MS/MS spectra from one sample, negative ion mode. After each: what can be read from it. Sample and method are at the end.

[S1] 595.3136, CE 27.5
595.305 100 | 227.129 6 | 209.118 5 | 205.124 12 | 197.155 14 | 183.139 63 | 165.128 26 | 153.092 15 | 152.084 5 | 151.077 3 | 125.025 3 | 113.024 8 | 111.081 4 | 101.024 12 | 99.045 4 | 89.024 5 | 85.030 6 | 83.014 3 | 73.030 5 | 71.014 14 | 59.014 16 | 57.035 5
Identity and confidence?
Candidate ion formulas, none certain: C31H47O11-, score 0.48. Fragments with one fitting formula: 165.128 C11H17O-, 113.024 C5H5O3-, 111.081 C7H11O-, 101.024 C4H5O3-, 99.045 C5H7O2-, 89.024 C3H5O3-, 85.030 C4H5O2-, 83.014 C4H3O2-, 73.030 C3H5O2-, 71.014 C3H3O2-, 59.014 C2H3O2-, 57.035 C3H5O-.

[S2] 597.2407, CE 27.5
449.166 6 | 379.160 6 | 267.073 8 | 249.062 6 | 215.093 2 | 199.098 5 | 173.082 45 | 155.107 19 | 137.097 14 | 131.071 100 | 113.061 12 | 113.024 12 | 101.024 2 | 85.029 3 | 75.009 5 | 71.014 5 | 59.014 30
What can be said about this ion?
Fragments with one fitting formula: 137.097 C9H13O-, 131.071 C6H11O3-, 113.061 C6H9O2-, 113.024 C5H5O3-, 75.009 C2H3O3-, 59.014 C2H3O2-.

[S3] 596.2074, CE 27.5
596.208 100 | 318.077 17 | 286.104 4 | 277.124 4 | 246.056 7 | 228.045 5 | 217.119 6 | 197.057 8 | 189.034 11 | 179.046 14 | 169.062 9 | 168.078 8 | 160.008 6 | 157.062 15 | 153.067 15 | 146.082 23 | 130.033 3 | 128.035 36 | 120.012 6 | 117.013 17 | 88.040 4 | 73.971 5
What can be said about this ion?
Candidate ion formulas, none certain: C30H34N3O8S-, score 0.46. Fragments with one fitting formula: 169.062 C7H9N2O3-, 168.078 C7H10N3O2-, 157.062 C6H9N2O3-, 153.067 C7H9N2O2-, 146.082 C6H12NO3-, 128.035 C5H6NO3-, 88.040 C3H6NO2-.

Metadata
Organism listed for the study: Astragalus membranaceus
Instrument: Q Exactive
Title: Reference metabolome of Astragalus membranaceus, several tissues, redundant spectra removed
